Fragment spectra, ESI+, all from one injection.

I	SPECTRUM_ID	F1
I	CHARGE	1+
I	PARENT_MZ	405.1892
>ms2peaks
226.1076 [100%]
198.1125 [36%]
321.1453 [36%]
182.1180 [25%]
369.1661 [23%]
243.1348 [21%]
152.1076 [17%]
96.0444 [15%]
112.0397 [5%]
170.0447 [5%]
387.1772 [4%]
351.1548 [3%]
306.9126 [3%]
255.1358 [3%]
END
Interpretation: Mass differences fit C6H10O5 to 243.1348. Small ions: 152.1076 C9H14NO+, 112.0397 C5H6NO2+. No formula scored well. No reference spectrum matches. RT 233 s.

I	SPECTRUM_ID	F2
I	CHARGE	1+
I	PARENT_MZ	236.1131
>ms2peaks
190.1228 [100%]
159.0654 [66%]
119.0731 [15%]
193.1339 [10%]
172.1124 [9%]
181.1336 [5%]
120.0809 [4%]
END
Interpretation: The ion is C9H18NO6+. This scan alone may not settle the call. RT 233 s.

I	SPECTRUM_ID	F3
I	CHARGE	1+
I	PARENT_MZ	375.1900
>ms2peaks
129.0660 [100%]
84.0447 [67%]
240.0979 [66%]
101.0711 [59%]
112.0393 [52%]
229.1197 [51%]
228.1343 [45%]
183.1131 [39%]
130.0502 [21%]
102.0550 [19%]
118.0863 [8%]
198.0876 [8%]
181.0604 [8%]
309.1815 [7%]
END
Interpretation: Best ion formula, uncertain: C15H27N4O7+. The call may need more than this one scan. Estimated probability 0.58. RT 234 s.
Annotated peaks: 84.0447: C4H6NO+; 101.0711: C4H9N2O+; 102.0550: C4H8NO2+; 112.0393: C5H6NO2+; 118.0863: C5H12NO2+; 129.0660: C5H9N2O2+; 130.0502: C5H8NO3+; 181.0604: C8H9N2O3+; 183.1131: C9H15N2O2+; 198.0876: C8H12N3O3+; 228.1343: C10H18N3O3+; 229.1197: C10H17N2O4+; 240.0979: C10H14N3O4+
Possible structures for C15H26N4O7 [M+H]+ (probability): Asp-Ile-Gln, CCC(C)C(NC(=O)C(N)CC(=O)O)C(=O)NC(CCC(N)=O)C(=O)O (0.20); something else (0.80)

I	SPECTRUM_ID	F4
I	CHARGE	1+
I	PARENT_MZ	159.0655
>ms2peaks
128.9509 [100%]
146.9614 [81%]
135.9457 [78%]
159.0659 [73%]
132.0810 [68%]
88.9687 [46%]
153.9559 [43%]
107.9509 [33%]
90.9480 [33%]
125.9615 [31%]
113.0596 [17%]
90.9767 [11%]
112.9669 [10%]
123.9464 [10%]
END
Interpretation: Reads as inorganic or metal-containing ion. Estimated probability 0.80. RT 235 s.

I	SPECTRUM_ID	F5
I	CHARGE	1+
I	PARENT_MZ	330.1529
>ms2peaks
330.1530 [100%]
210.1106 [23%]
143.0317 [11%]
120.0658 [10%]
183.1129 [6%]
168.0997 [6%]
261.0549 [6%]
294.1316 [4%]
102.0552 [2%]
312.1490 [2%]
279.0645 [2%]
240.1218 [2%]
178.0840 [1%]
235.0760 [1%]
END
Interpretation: Ion C13H25NNaO7+, likely [M+Na]+ of C13H25NO7; structure open. This scan alone may not settle the call. Estimated probability 0.91. RT 237 s.
Annotated peaks: 102.0552: C4H8NO2+; 120.0658: C4H10NO3+; 143.0317: C4H8NaO4+; 168.0997: C7H15NNaO2+; 178.0840: C8H13NNaO2+; 210.1106: C9H17NNaO3+; 330.1530: C13H25NNaO7+ (precursor)

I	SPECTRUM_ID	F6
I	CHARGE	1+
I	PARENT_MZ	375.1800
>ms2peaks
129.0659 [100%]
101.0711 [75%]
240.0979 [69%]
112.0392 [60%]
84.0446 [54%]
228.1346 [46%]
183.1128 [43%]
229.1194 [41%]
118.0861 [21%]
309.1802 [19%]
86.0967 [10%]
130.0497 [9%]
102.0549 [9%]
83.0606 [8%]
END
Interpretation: Small ions: 130.0497 C5H8NO3+, 129.0659 C5H9N2O2+, 118.0861 C5H12NO2+, 112.0392 C5H6NO2+, 102.0549 C4H8NO2+, 101.0711 C4H9N2O+, 86.0967 C5H12N+, 84.0446 C4H6NO+, 83.0606 C4H7N2+. No formula scored well. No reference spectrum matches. RT 238 s.

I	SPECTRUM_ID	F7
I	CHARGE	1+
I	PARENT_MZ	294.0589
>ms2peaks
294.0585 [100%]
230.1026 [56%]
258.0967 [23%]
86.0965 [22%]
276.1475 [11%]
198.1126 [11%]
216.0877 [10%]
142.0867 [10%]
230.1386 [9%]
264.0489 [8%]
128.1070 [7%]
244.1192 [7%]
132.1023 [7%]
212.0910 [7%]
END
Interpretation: The ion is C11H13NNaO7+. Another ion of the same compound would help confirm this. RT 238 s.

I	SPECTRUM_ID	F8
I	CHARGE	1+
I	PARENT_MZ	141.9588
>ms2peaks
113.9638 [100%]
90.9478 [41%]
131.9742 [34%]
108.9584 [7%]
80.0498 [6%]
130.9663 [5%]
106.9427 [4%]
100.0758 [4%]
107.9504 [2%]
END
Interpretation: Reads as inorganic or metal-containing ion. Estimated probability 0.80. RT 239 s.

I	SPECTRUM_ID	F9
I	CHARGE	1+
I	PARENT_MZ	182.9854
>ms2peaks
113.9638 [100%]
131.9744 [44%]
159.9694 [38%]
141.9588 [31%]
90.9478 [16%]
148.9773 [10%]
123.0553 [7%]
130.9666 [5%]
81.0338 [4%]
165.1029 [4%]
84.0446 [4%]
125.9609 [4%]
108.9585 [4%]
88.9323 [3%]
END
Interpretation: Probably not a sample metabolite as such: iron adduct ion, FeC5H7N2O2+. Estimated probability 0.91. RT 240 s.

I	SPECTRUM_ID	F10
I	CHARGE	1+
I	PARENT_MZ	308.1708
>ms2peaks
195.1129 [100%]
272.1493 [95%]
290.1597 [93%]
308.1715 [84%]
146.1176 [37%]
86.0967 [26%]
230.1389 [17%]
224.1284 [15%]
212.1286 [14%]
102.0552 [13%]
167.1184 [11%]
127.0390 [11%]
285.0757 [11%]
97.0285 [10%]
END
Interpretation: Ion C13H26NO7+, likely [M+H]+ of C13H25NO7; structure open. Estimated probability 0.86. RT 243 s.
Annotated peaks: 86.0967: C5H12N+; 97.0285: C5H5O2+; 102.0552: C4H8NO2+; 127.0390: C6H7O3+; 146.1176: C7H16NO2+; 212.1286: C11H18NO3+ loss of C2H8O4; 224.1284: C12H18NO3+ loss of CH8O4; 230.1389: C11H20NO4+ loss of C2H6O3; 272.1493: C13H22NO5+ loss of 2 H2O; 290.1597: C13H24NO6+ loss of H2O; 308.1715: C13H26NO7+ (precursor)

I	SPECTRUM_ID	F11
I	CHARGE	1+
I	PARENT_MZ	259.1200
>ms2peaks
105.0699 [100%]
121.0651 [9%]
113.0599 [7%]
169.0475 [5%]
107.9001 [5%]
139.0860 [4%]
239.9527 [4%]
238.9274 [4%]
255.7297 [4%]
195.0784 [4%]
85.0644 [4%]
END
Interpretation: Small ions: 105.0699 C8H9+. Candidate ion formulas, none certain: C13H15N4O2+ (score 0.43, explains 67%). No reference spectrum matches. RT 243 s.

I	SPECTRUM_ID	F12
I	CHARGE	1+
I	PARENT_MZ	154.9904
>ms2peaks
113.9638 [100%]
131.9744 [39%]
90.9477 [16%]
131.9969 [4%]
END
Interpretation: Reads as inorganic or metal-containing ion. Estimated probability 0.80. RT 244 s.

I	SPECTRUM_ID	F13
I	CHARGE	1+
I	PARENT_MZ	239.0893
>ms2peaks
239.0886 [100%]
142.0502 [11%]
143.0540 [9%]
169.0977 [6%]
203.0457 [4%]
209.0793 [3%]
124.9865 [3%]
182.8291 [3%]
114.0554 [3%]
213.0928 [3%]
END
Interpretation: Best ion formula, uncertain: C10H16NaO5+. This scan alone may not settle the call. RT 244 s.

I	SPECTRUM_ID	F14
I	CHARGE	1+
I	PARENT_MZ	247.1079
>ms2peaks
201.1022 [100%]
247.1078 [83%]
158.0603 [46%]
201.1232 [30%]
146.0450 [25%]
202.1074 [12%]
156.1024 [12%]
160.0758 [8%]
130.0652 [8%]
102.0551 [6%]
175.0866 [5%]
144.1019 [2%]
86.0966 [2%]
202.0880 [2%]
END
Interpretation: Ion C13H15N2O3+, likely [M+H]+ of C13H14N2O3; structure open. Likely class: Carboxylic acids and derivatives. Estimated probability 0.82. RT 245 s.
Annotated peaks: 102.0551: C4H8NO2+; 130.0652: C9H8N+; 158.0603: C10H8NO+ loss of C3H7NO2; 160.0758: C10H10NO+ loss of C3H5NO2; 175.0866: C10H11N2O+ loss of C3H4O2; 201.1022: C12H13N2O+ loss of CH2O2; 247.1078: C13H15N2O3+ (precursor)

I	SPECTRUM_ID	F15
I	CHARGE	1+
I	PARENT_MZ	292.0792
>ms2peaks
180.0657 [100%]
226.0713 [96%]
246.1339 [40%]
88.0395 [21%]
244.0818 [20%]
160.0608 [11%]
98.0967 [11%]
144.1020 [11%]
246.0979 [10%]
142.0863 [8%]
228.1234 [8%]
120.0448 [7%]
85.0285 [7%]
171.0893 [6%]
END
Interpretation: Small ions: 98.0967 C6H12N+, 88.0395 C3H6NO2+, 85.0285 C4H5O2+. No formula scored well. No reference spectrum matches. RT 249 s.

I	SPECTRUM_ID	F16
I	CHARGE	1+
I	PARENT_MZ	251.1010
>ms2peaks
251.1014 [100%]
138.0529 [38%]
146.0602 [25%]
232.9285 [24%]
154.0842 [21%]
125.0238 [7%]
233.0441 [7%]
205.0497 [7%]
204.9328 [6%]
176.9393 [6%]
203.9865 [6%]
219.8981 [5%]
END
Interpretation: Best ion formula, uncertain: C10H16N2NaO4+. Another ion of the same compound would help confirm this. Estimated probability 0.84. RT 249 s.
Annotated peaks: 125.0238: C6H5O3+; 138.0529: C5H9NNaO2+; 146.0602: C9H8NO+; 154.0842: C6H13NNaO2+ loss of C4H3NO2; 251.1014: C10H16N2NaO4+ (precursor)

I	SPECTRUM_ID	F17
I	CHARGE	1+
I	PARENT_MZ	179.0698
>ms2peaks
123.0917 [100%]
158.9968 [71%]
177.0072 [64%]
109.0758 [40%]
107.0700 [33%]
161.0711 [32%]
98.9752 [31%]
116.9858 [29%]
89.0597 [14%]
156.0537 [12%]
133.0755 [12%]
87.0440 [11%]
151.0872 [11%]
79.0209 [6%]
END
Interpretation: Small ions: 133.0755 C8H9N2+, 109.0758 C6H9N2+, 89.0597 C4H9O2+, 87.0440 C4H7O2+. No formula scored well. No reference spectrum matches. RT 251 s.

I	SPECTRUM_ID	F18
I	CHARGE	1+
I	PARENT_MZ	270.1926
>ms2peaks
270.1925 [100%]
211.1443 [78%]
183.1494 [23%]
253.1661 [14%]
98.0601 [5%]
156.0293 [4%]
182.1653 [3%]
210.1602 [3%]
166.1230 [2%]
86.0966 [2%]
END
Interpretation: [M+H]+ of C12H23N5O2; a weak lead is cyclo(L-Leu-Arg), CC(C)CC1NC(=O)C(CCCNC(=N)N)NC1=O or something close to it. Likely class: Carboxylic acids and derivatives. Estimated probability 0.51. RT 252 s.
Annotated peaks: 98.0601: C5H8NO+; 183.1494: C10H19N2O+ loss of C2H5N3O; 211.1443: C11H19N2O2+ loss of CH5N3; 253.1661: C12H21N4O2+ loss of NH3; 270.1925: C12H24N5O2+ (precursor)
Possible structures for C12H23N5O2 [M+H]+ (probability): cyclo(L-Leu-Arg), CC(C)CC1NC(=O)C(CCCNC(=N)N)NC1=O (0.36); CCC(C)C1NC(=O)C(CCCNC(=N)N)NC1=O (in silico) (0.08); something else (0.56)

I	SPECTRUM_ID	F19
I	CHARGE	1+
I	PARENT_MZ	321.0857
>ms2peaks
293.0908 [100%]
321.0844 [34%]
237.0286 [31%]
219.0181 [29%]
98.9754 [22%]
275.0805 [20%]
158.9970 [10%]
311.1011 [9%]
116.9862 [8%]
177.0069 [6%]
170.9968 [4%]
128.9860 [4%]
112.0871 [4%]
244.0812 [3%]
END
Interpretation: Reads as metal adduct ion. Estimated probability 0.86. RT 253 s.

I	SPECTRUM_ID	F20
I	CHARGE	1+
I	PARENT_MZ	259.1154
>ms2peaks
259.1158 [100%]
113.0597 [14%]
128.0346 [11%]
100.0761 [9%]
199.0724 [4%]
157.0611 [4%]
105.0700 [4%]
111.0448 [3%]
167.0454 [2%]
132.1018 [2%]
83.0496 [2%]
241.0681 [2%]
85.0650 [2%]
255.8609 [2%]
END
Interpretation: Best ion formula, uncertain: C16H19OS+. This scan alone may not settle the call. RT 254 s.

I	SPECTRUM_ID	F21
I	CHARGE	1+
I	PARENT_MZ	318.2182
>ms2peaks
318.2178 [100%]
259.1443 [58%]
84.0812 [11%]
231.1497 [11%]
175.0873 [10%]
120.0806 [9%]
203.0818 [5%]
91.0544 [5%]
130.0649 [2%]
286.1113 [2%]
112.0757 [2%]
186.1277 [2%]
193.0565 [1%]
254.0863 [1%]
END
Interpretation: Mass differences fit C3H9N to 259.1443. Candidate ion formulas, none certain: C18H28N3O2+ (score 0.74, explains 83%). The first would be C18H27N3O2 as [M+H]+. Under C18H28N3O2+: peaks explained: 259.1443 C15H19N2O2+, 231.1497 C14H19N2O+, 203.0818 C11H11N2O2+, 175.0873 C10H11N2O+, 130.0649 C9H8N+, 120.0806 C8H10N+, 91.0544 C7H7+, 84.0812 C5H10N+. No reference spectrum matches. RT 254 s.

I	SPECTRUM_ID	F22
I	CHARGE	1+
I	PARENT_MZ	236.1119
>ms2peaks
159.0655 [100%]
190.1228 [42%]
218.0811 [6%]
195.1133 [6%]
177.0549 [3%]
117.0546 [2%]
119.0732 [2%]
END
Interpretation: Likely triacetin, CC(=O)OCC(COC(C)=O)OC(C)=O (C9H14O6, [M+NH4]+). This scan alone may not settle the call. Estimated probability 0.84. RT 255 s.
Annotated peaks: 159.0655: C7H11O4+ loss of C2H7NO2
Possible structures for C9H14O6 [M+NH4]+ (probability): triacetin, CC(=O)OCC(COC(C)=O)OC(C)=O (0.84); something else (0.16)

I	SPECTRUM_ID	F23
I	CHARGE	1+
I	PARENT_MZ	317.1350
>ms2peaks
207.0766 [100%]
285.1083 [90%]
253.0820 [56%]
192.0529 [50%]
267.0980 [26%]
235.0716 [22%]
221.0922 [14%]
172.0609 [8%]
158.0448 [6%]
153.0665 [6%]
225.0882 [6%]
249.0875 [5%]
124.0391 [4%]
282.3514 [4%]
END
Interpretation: Ion C13H21N2O7+, likely [M+H]+ of C13H20N2O7; structure open. Estimated probability 0.85. RT 255 s.
Annotated peaks: 153.0665: C7H9N2O2+; 158.0448: C6H8NO4+; 172.0609: C7H10NO4+; 207.0766: C10H11N2O3+; 221.0922: C11H13N2O3+ loss of C2H8O4; 225.0882: C10H13N2O4+ loss of C3H8O3; 235.0716: C11H11N2O4+ loss of C2H10O3; 249.0875: C12H13N2O4+ loss of CH8O3; 253.0820: C11H13N2O5+ loss of C2H8O2; 267.0980: C12H15N2O5+ loss of CH6O2; 285.1083: C12H17N2O6+ loss of CH4O
Possible structures for C13H20N2O7 [M+H]+ (probability): COC1OC(CO)C(O)C(OC)C1n1cc(C)c(=O)[nH]c1=O (0.06); COC(OC)C1OC(CO)C(n2cc(C)c(=O)[nH]c2=O)C1O (0.04); something else (0.90)

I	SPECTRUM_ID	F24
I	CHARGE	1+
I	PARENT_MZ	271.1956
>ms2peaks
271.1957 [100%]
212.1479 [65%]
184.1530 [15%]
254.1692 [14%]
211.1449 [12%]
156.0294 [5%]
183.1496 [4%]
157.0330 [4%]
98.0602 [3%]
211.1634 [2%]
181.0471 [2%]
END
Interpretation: Best ion formula, uncertain: C12H24N5O2+. What was isolated is the M+1 isotope of that ion. RT 257 s.

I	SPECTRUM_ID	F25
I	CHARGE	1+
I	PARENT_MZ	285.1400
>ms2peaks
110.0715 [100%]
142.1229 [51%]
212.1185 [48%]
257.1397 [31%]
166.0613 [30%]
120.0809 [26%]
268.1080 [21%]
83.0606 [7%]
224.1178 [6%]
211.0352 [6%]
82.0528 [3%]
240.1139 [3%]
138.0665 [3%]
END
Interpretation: Small ions: 120.0809 C8H10N+, 83.0606 C4H7N2+. No formula scored well. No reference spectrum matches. RT 259 s.

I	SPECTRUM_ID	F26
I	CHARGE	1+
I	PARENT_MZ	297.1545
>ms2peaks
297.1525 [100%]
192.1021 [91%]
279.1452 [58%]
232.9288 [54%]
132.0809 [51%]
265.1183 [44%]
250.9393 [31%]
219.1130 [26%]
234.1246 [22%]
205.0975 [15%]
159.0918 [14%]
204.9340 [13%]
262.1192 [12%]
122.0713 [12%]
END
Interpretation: Mass differences fit H2O to 279.1452. Small ions: 159.0918 C10H11N2+, 132.0809 C9H10N+. No formula scored well. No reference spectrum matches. RT 260 s.

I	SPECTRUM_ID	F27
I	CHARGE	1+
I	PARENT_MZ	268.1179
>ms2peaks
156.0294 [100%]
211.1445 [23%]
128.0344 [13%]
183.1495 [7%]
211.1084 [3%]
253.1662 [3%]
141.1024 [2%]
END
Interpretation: Best ion formula, uncertain: C13H18NO5+. Estimated probability 0.74. RT 261 s.
Annotated peaks: 128.0344: C5H6NO3+; 156.0294: C6H6NO4+

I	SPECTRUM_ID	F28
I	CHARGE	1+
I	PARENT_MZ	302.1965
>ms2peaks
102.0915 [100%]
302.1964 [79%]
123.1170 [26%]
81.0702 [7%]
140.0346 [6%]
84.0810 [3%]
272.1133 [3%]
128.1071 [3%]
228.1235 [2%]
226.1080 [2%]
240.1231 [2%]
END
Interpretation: [M+H]+ of C15H27NO5; best candidate, uncertain: CC1(C)CC(OC(=O)CCC(=O)O)CC(C)(C)N1CCO. Estimated probability 0.65. RT 262 s.
Annotated peaks: 81.0702: C6H9+; 102.0915: C5H12NO+; 123.1170: C9H15+; 140.0346: C6H6NO3+; 302.1964: C15H28NO5+ (precursor)
Possible structures for C15H27NO5 [M+H]+ (probability): CC1(C)CC(OC(=O)CCC(=O)O)CC(C)(C)N1CCO (0.65); CC1(C)CC(O)CC(C)(C)N1CCOC(=O)CCC(=O)O (0.05); CCON1C(C)(C)CC(OC(=O)CCC(=O)O)CC1(C)C (0.04); CC(O)N1C(C)(C)CC(OC(=O)CCC(=O)O)CC1(C)C (0.03); something else (0.23)

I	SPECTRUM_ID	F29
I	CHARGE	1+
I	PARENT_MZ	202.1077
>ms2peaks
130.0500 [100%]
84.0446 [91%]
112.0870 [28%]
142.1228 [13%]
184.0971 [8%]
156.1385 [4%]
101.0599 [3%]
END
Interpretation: Ion C9H16NO4+, likely [M+H]+ of C9H15NO4; structure open. Likely class: Carboxylic acids and derivatives. Estimated probability 0.86. RT 262 s.
Annotated peaks: 84.0446: C4H6NO+; 130.0500: C5H8NO3+ loss of C4H8O; 184.0971: C9H14NO3+ loss of H2O

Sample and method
Organism or sample type: Fusarium culmorum and Serratia plymuthica
Instrument: Q-Exactive
Preparation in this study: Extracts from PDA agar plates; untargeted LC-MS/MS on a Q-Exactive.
Treatment: co-culture interaction zone
Medium: PDA agar
Study: Fusarium - Serratia Interaction
Keywords: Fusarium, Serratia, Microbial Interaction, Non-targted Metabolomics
